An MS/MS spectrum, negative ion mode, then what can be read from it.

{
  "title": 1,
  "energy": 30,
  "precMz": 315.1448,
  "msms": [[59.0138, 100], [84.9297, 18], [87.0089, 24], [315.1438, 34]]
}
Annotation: Ion formula C15H23O7-; adduct and structure open. This scan alone may not settle the call. (p = 0.93). Eluted at 654 s.
Peak assignments: 59.0138: C2H3O2-; 87.0089: C3H3O3-; 315.1438: C15H23O7- (precursor)

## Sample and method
Sample origin: Caenorhabditis elegans
MS platform: Thermo Orbitrap ID-X Tribrid
Study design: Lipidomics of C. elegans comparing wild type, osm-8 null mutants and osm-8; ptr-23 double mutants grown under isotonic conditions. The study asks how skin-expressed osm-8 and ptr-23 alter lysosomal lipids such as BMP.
Run details: method: negative mode lipidomics, C18; time: day 1 adult; medium: NGM plates with OP50, 51 mM NaCl; genotype: wild type; material: whole worms (day 1 adults)
Project: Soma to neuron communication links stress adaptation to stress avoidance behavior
